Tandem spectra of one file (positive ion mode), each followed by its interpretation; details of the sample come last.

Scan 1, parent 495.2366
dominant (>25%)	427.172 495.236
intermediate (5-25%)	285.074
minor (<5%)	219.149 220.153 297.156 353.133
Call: Likely formula C27H36O7 ([M+Na]+, ion C27H36NaO7+). tR 7.1 min.

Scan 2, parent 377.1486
dominant (>25%)	154.061 [C9H9NNa+] 158.044 [C6H8NO4+] 160.020 169.090 179.996 180.080 [C13H10N+] 181.087 196.111 [C14H14N+]
intermediate (5-25%)	154.829 157.103 162.116 193.026 [C11H6NaO2+] 222.271 223.134 246.176 264.031 357.360 359.133 [C20H20N2NaO3+ (H2O lost)]
minor (<5%)	45.933 281.091
Call: Tentatively Asperorydine H, CNc1cccc2c1C(=O)C1C3C(O)=C(C(C)=O)C(=O)N3C(C)(C)C1C2 (C20H22N2O4, [M+Na]+). This ion alone may not settle the call. tR 7.3 min.

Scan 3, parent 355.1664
dominant (>25%)	215.131 254.118 [C16H16NO2+] 337.154 [C20H21N2O3+ (H2O lost)] 355.165 [C20H23N2O4+ precursor]
intermediate (5-25%)	130.065 [C9H8N+] 148.075 [C9H10NO+] 174.092 [C11H12NO+] 184.112 [C13H14N+] 216.138 [C14H18NO+] 320.129 [C20H18NO3+ (H2O + NH3 lost)]
minor (<5%)	120.081 [C8H10N+] 146.060 159.067 169.088 173.085 182.081 [C9H12NO3+] 200.105 212.105 214.123 [C14H16NO+] 226.122 243.149 [C15H19N2O+] 271.143 294.136 295.145 [C18H19N2O2+ (C2H4O2 lost)] 296.129 309.160 [C19H21N2O2+ (CH2O2 lost)] 313.156 338.137 [C20H20NO4+ (NH3 lost)]
Call: Tentatively Asperorydine H, CNc1cccc2c1C(=O)C1C3C(O)=C(C(C)=O)C(=O)N3C(C)(C)C1C2 (C20H22N2O4, [M+H]+). tR 7.3 min.
Candidates for C20H22N2O4 [M+H]+, with the chance of each: Asperorydine H, CNc1cccc2c1C(=O)C1C3C(O)=C(C(C)=O)C(=O)N3C(C)(C)C1C2: 66%; none of these: 34%

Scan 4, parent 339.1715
dominant (>25%)	198.128 [C14H16N+ from *Cc1c[nH]c2cccc(CC=C(C)C)c12]
intermediate (5-25%)	130.065 [C9H8N+ indolylmethyl (quinolinium)] 156.080 [C11H10N+] 199.086 [C12H11N2O+] 283.108 [C16H15N2O3+ from *Cc1cccc2[nH]cc(CC3N=C(O)C(C(C)=O)=C3O)c12]
minor (<5%)	169.089 183.104 241.097 265.097
Call: Likely CC(=O)C1=C(O)C(Cc2c[nH]c3cccc(CC=C(C)C)c23)N=C1O (C20H22N2O3, [M+H]+). tR 7.0 min.
Candidates for C20H22N2O3 [M+H]+, with the chance of each: CC(=O)C1=C(O)C(Cc2c[nH]c3cccc(CC=C(C)C)c23)N=C1O: 72%; none of these: 28%

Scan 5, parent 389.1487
dominant (>25%)	44.049 [C2H6N+] 60.044 [C2H6NO+] 70.028 [C3H4NO+] 71.085 [C5H11+] 88.039 [C3H6NO2+] 160.083
intermediate (5-25%)	69.069 [C5H9+] 86.096 [C5H12N+] 109.101 [C8H13+] 143.162 214.040 294.972 345.678 371.139
minor (<5%)	60.073 69.918 88.076 109.114
Call: Likely formula C21H22N2O4 ([M+Na]+, ion C21H22N2NaO4+). This ion alone may not settle the call. tR 7.0 min.

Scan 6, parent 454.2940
dominant (>25%)	44.049 [C2H6N+] 57.069 [C4H9+]
intermediate (5-25%)	43.053 [C3H7+] 57.033 [C3H5O+] 62.059 [C2H8NO+] 71.085 [C5H11+] 81.070 [C6H9+] 83.084 [C6H11+] 85.101 [C6H13+] 109.100 [C8H13+] 282.279 [C18H36NO+] 313.274 [C19H37O3+]
minor (<5%)	55.053 95.086 [C7H11+] 98.983 [H4O4P+] 155.009
Call: Tentatively the lipid LPE 16:0 (C21H44NO7P, [M+H]+). A better scan would help confirm this. tR 7.1 min.

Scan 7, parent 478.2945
dominant (>25%)	44.049 [C2H6N+]
intermediate (5-25%)	55.054 [C4H7+] 57.033 [C3H5O+] 62.059 [C2H8NO+] 67.054 [C5H7+] 69.069 [C5H9+] 81.070 [C6H9+] 93.069 [C7H9+] 95.085 [C7H11+] 109.100 [C8H13+] 135.116 [C10H15+] 306.279 [C20H36NO+] 337.273 [C21H37O3+]
minor (<5%)	57.069 79.054 83.085 [C6H11+] 97.101 98.984 [H4O4P+] 105.069 107.085 [C8H11+] 119.085 [C9H11+] 121.101 123.117 149.132 155.012 161.133
Call: Likely formula C23H44NO7P ([M+H]+, ion C23H45NO7P+). Class: Glycerophospholipids. A better scan would help confirm this. tR 6.9 min.

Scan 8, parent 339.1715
dominant (>25%)	198.128 [C14H16N+ from *Cc1c[nH]c2cccc(CC=C(C)C)c12]
intermediate (5-25%)	130.065 [C9H8N+ indolylmethyl (quinolinium)] 283.109 [C16H15N2O3+ from *Cc1cccc2[nH]cc(CC3N=C(O)C(C(C)=O)=C3O)c12]
minor (<5%)	197.116 271.108
Call: Likely CC(=O)C1=C(O)C(Cc2c[nH]c3cccc(CC=C(C)C)c23)N=C1O (C20H22N2O3, [M+H]+). Class: Indoles and derivatives. tR 7.2 min.
Candidates for C20H22N2O3 [M+H]+, with the chance of each: CC(=O)C1=C(O)C(Cc2c[nH]c3cccc(CC=C(C)C)c23)N=C1O: 72%; none of these: 28%

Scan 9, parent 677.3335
dominant (>25%)	198.128 [C14H16N+] 339.170
intermediate (5-25%)	283.108
minor (<5%)	271.108
Call: Tentative composition C40H45N4O6+. This ion alone may not settle the call. tR 7.1 min.

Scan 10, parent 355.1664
dominant (>25%)	120.080 [C8H10N+] 130.065 [C9H8N+] 148.075 [C9H10NO+] 159.067 169.089 173.082 174.091 [C11H12NO+] 201.113 [C10H17O4+] 215.131 254.118 [C16H16NO2+]
intermediate (5-25%)	43.053 [C3H7+] 118.063 [C8H8N+] 138.053 158.061 [C10H8NO+] 161.120 184.114 186.126 [C13H16N+] 197.118 [C11H17O3+] 200.106 [C13H14NO+] 208.113 214.124 216.136 226.122 [C15H16NO+] 251.116 [C16H15N2O+] 268.097 [C16H14NO3+ (C4H9NO lost)] 294.136 305.103 309.158 [C19H21N2O2+ (CH2O2 lost)]
Call: Tentatively Asperorydine H, CNc1cccc2c1C(=O)C1C3C(O)=C(C(C)=O)C(=O)N3C(C)(C)C1C2 (C20H22N2O4, [M+H]+). tR 7.3 min.
Candidates for C20H22N2O4 [M+H]+, with the chance of each: Asperorydine H, CNc1cccc2c1C(=O)C1C3C(O)=C(C(C)=O)C(=O)N3C(C)(C)C1C2: 52%; none of these: 48%

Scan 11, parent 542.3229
dominant (>25%)	86.096 [C5H12N+] 104.107 [C5H14NO+] 146.981 [C2H5NaO4P+]
intermediate (5-25%)	67.053 81.070 [C6H9+] 83.085 [C6H11+] 95.086 [C7H11+] 97.100 [C7H13+] 105.109 107.084 140.070 [C7H10NO2+] 299.136 [C13H25NaO4P+] 337.276 483.251 [C23H41NaO7P+ (C3H9N lost)] 484.254
minor (<5%)	55.053 57.032 [C3H5O+] 68.057 72.079 [C4H10N+] 109.103 147.116 [C11H15+] 152.071 177.161 196.978 221.019 368.805 439.227
Call: Tentative composition C26H50NNaO7P+. tR 7.0 min.

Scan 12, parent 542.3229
dominant (>25%)	104.107 [C5H14NO+] 483.249 [C23H41NaO7P+ (C3H9N lost)] 542.320 [C26H50NNaO7P+ precursor]
intermediate (5-25%)	146.981 [C2H5NaO4P+] 484.249
minor (<5%)	59.049 86.096 295.127 359.257 424.473
Call: Likely formula C26H50NO7P ([M+Na]+, ion C26H50NNaO7P+). Class: Glycerophospholipids. A better scan would help confirm this. tR 7.0 min.

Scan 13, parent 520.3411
dominant (>25%)	184.073
intermediate (5-25%)	104.107 [C5H14NO+] 520.339 [C26H51NO7P+ precursor]
minor (<5%)	86.096 502.331
Call: Likely formula C26H50NO7P ([M+H]+, ion C26H51NO7P+). Class: Glycerophospholipids. tR 7.0 min.

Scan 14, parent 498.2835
dominant (>25%)	88.039 [C3H6NO2+] 313.274 [C19H37O3+]
intermediate (5-25%)	57.069 [C4H9+] 106.049 [C3H8NO3+] 155.010 [C3H8O5P+] 239.237 [C16H31O+] 393.240 [C19H38O6P+]
minor (<5%)	60.044 98.983 99.115 173.020 242.043 314.278 326.268 480.271
Call: Probably LPS 16:0, C22H44NO9P, as [M+H]+. A better scan would help confirm this. tR 7.0 min.

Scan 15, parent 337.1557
dominant (>25%)	196.112 [C14H14N+] 281.092 [C16H13N2O3+ (C4H8 lost)]
intermediate (5-25%)	182.081 [C9H12NO3+] 263.082 [C16H11N2O2+ (C4H10O lost)]
minor (<5%)	98.059 208.098 337.157 [C20H21N2O3+ precursor]
Call: Likely formula C20H20N2O3 ([M+H]+, ion C20H21N2O3+). tR 7.1 min.
Candidates for C20H20N2O3 [M+H]+, with the chance of each: Griseofamine B, CC(=O)C1=C(O)C2Cc3c[nH]c4cccc(c34)C(C=C(C)C)N2C1=O: 46%; none of these: 54%

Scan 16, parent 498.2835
dominant (>25%)	43.053 [C3H7+] 57.069 [C4H9+] 60.044 [C2H6NO+] 71.085 [C5H11+] 85.101 [C6H13+] 88.039 [C3H6NO2+] 98.984 [H4O4P+] 155.010 [C3H8O5P+] 313.274 [C19H37O3+]
intermediate (5-25%)	41.038 [C3H5+] 42.033 [C2H4N+] 43.017 [C2H3O+] 57.032 [C3H5O+] 69.069 [C5H9+] 70.028 [C3H4NO+] 81.070 [C6H9+] 83.085 [C6H11+] 95.085 [C7H11+] 97.100 [C7H13+] 106.049 [C3H8NO3+] 109.100 [C8H13+] 117.092 123.115 326.266 [C19H36NO3+]
minor (<5%)	45.032 [C2H5O+] 197.119 240.120 421.079
Call: Probably LPS 16:0, C22H44NO9P, as [M+H]+. A better scan would help confirm this. tR 7.0 min.

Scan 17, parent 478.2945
dominant (>25%)	44.049 [C2H6N+]
intermediate (5-25%)	55.054 [C4H7+] 57.069 [C4H9+] 62.059 [C2H8NO+] 67.053 [C5H7+] 69.069 [C5H9+] 79.054 [C6H7+] 81.068 [C6H9+] 95.085 [C7H11+] 337.275 [C21H37O3+]
minor (<5%)	43.053 57.032 91.054 93.069 97.064 98.059 107.084 119.085 121.101 133.102 [C10H13+] 145.100 147.115 149.132 165.127 169.089 173.021 192.954 306.276
Call: Likely formula C23H44NO7P ([M+H]+, ion C23H45NO7P+). Class: Glycerophospholipids. A better scan would help confirm this. tR 7.0 min.

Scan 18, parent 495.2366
dominant (>25%)	285.073
intermediate (5-25%)	120.080 121.084 136.013 221.119 225.052 226.059 228.069 268.151 427.172 [C22H28NaO7+ (C5H8 lost)]
minor (<5%)	65.062 122.088 184.072 189.089 220.153 227.068 241.170 243.060 255.061 385.157
Call: Likely formula C27H36O7 ([M+Na]+, ion C27H36NaO7+). tR 7.1 min.
Candidates for C27H36O7 [M+Na]+, with the chance of each: Avertoxin A, CCC1OC2OC(C=CC=CC=Cc3oc(=O)cc(OCC=C(C)C)c3C)C(O)C2(C)C1(C)O: 50%; C=CC(C)(C)Oc1ccc(C=CC(OC)=C(C)C(=COC)C(=O)OC)cc1OCC1OC1(C)C: 6%; none of these: 44%

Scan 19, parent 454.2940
dominant (>25%)	44.049 [C2H6N+] 57.069 [C4H9+]
intermediate (5-25%)	43.054 [C3H7+] 57.032 [C3H5O+] 62.059 [C2H8NO+] 71.085 [C5H11+] 85.101 [C6H13+] 95.085 [C7H11+] 282.280 [C18H36NO+]
minor (<5%)	67.053 [C5H7+] 71.047 81.070 83.085 109.100 155.009 313.274 314.276
Call: Tentatively the lipid LPE 16:0 (C21H44NO7P, [M+H]+). A better scan would help confirm this. tR 7.1 min.

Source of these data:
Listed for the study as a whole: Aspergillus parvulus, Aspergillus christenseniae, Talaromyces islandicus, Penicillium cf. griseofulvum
Acquired on: 6545 Q-TOF LC/MS
Study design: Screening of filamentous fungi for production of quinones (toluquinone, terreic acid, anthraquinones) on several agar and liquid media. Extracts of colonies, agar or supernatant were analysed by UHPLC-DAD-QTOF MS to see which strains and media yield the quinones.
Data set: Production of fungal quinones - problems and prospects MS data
